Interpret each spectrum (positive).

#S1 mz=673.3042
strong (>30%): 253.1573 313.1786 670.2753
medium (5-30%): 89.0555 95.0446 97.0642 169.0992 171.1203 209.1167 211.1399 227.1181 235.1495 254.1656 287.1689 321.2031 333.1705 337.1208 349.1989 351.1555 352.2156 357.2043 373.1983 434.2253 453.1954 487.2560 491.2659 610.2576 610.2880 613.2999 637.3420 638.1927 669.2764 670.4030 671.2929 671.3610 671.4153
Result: Tentative composition C32H49O15+. Another ion of the same compound would help confirm this. Elutes at 230 s.

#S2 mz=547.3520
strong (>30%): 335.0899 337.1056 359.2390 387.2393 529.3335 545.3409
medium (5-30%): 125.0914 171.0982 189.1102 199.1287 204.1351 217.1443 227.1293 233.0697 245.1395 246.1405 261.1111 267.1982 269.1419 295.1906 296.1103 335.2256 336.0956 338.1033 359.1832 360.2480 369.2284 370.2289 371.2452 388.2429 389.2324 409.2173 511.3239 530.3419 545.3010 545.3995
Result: Tentative composition C28H51O10+. A better scan would help confirm this. Elutes at 233 s.

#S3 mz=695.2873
strong (>30%): 695.2882 [C32H48NaO15+ precursor]
medium (5-30%): 635.2664 636.2662
weak (<5%): 185.1325 [C14H17+] 213.0904 [C14H13O2+] 253.1636 [C11H25O6+] 254.1617 298.0564 305.1795 327.1154 334.2981 348.2108 355.1964 [C15H31O9+] 365.1346 366.1451 367.1311 379.1978 381.2311 383.1941 455.2005 [C24H32NaO7+] 455.2358 [C25H36NaO6+] 457.1245 458.1728 477.3027 515.2263 533.3365 575.2475 575.2828 576.2470 637.2781 651.3561 669.8881 692.3408 693.3086 693.3687 693.4232
Result: Tentative composition C32H48NaO15+. Elutes at 230 s.

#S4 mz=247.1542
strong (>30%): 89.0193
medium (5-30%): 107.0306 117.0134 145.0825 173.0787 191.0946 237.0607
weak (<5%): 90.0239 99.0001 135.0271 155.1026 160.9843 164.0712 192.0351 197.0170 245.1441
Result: Tentative composition C12H23O5+. A better scan would help confirm this. Much of the strong signal is not assigned to this ion. Elutes at 232 s.

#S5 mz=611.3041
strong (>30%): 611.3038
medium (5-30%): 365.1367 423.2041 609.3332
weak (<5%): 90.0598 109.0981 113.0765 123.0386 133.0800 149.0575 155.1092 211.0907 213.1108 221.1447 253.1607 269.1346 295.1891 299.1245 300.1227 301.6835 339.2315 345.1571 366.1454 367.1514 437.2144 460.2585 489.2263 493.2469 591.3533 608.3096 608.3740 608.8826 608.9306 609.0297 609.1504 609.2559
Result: Composition C29H48NaO12+; not identified further. Another ion of the same compound would help confirm this. Elutes at 233 s.

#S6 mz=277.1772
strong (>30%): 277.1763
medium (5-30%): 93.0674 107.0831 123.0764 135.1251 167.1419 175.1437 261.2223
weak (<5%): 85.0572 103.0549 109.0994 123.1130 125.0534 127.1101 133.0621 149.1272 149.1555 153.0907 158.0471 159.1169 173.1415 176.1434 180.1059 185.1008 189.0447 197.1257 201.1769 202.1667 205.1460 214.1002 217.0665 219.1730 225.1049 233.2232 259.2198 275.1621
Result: Tentative composition C15H26NaO3+. A better scan would help confirm this. Elutes at 231 s.

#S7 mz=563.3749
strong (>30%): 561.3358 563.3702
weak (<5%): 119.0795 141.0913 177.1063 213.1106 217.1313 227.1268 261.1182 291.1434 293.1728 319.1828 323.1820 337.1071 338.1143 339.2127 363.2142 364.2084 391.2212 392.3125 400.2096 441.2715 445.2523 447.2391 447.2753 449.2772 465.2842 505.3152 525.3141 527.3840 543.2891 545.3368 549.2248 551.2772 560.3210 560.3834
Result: Tentative composition C27H56NaO10+. Another ion of the same compound would help confirm this. Elutes at 227 s.

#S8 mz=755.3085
strong (>30%): 755.3098 [C34H52NaO17+ precursor]
medium (5-30%): 635.2712 695.2871 696.2928 753.4967
weak (<5%): 135.0755 149.0577 195.1151 199.1185 207.1168 [C16H15+] 218.8714 230.0300 241.1513 253.1575 297.6870 300.2604 314.1887 342.2066 375.2504 397.1479 397.2112 425.1586 433.2283 [C17H37O12+] 438.2133 455.2104 515.2217 [C26H36NaO9+] 553.2567 575.2509 614.2817 636.2651 693.2844 697.3021 703.9120 751.4454 752.4401 753.3925
Result: Tentative composition C34H52NaO17+. Elutes at 233 s.

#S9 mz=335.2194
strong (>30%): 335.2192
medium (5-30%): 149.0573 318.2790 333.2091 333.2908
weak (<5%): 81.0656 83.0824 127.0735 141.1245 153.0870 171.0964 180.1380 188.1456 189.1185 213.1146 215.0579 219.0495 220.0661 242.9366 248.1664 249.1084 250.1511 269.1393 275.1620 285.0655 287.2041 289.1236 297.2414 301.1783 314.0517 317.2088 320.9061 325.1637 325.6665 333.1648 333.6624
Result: Tentative composition C18H32NaO4+. A better scan would help confirm this. Elutes at 232 s.

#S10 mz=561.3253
strong (>30%): 213.1106 [C11H17O4+] 227.1280 [C12H19O4+] 355.2114 [C19H31O6+] 373.2245 387.2368 [C20H35O7+] 401.2193 [C20H33O8+] 525.3165 543.3250 559.3259
medium (5-30%): 149.0572 157.0863 [C8H13O3+] 171.1022 [C9H15O3+] 179.0991 189.1120 [C9H17O4+] 191.1428 [C13H19O+] 209.1255 213.1652 245.1335 [C19H17+] 261.1132 [C15H17O4+] 262.1550 319.1933 337.1093 [C13H21O10+] 356.2180 363.2129 369.2251 [C20H33O6+] 374.2246 385.2271 415.2349 [C21H35O8+] 416.2392 419.2326 447.2722 [C26H39O6+] 505.3168 526.3148 544.3194 558.3094 559.2683
Result: Likely formula C28H48O11 ([M+H]+, ion C28H49O11+). A better scan would help confirm this. Elutes at 230 s.

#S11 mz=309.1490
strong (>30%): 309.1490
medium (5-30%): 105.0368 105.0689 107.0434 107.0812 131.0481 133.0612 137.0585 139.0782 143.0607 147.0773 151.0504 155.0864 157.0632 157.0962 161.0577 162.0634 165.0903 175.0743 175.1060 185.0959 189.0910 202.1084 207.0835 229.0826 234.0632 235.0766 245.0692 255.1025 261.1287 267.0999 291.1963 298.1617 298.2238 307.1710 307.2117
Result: Composition C20H21O3+; not identified further. A better scan would help confirm this. Elutes at 228 s.

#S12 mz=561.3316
strong (>30%): 227.1289 [C12H19O4+] 355.2114 [C19H31O6+] 373.2199 [C19H33O7+] 387.2364 [C20H35O7+] 401.2186 [C20H33O8+] 525.3011 [C28H45O9+ loss of 2 H2O] 543.3194 [C28H47O10+ loss of H2O] 559.3276
medium (5-30%): 123.0794 [C8H11O+] 157.0836 [C8H13O3+] 163.0728 172.1030 189.1142 213.1128 [C11H17O4+] 245.1404 246.1534 261.1411 278.1749 313.1966 [C17H29O5+] 317.2247 321.2015 [C19H29O4+] 351.2108 369.2357 374.2171 383.2101 383.2980 388.2377 397.2318 [C25H33O4+] 403.2351 [C20H35O8+] 415.2361 419.2430 503.2957 526.3143 544.3235 544.3679 559.2707
Result: Tentative composition C28H49O11+. Elutes at 229 s.

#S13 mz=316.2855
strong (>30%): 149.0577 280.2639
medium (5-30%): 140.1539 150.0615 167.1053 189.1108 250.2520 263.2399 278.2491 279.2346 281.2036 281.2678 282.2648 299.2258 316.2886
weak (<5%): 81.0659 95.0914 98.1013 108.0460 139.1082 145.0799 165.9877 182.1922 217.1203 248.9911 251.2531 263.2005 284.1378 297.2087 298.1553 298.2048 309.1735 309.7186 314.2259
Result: Composition C18H38NO3+; not identified further. A better scan would help confirm this. Much of the strong signal is not assigned to this ion. Elutes at 232 s.

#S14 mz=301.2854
strong (>30%): 240.2319 [C15H30NO+ loss of C2H7NO] 301.2851 [C17H37N2O2+ precursor]
medium (5-30%): 241.2354
Result: [M+H]+ of C17H36N2O2; probably lauramidopropyl dimethylamine oxide, CCCCCCCCCCCC(=O)NCCC[N+](C)(C)[O-] or a near isomer. Elutes at 227 s.
Ranked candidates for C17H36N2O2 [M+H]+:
- lauramidopropyl dimethylamine oxide, CCCCCCCCCCCC(=O)NCCC[N+](C)(C)[O-], p=76%
- not listed, p=24%

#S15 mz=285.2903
strong (>30%): 240.2317 [C15H30NO+ loss of C2H7N] 285.2900 [C17H37N2O+ precursor]
medium (5-30%): 241.2358
Result: Tentatively N-[3-(Dimethylamino)propyl]dodecanamide, CCCCCCCCCCCC(=O)NCCCN(C)C or a related isomer (C17H36N2O, [M+H]+). Elutes at 227 s.
Ranked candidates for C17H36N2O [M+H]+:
- N-[3-(Dimethylamino)propyl]dodecanamide, CCCCCCCCCCCC(=O)NCCCN(C)C, p=60%
- N-[2-(dimethylamino)ethyl]tridecanamide, CCCCCCCCCCCCC(=O)NCCN(C)C, p=14%
- N-[3-(ethylamino)propyl]dodecanamide, CCCCCCCCCCCC(=O)NCCCNCC, p=6%
- not listed, p=20%

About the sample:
Organism: Homo sapiens
Acquired on: maXis
Clinical group: healthy
Material: skin
Data set: DrugMetabolism
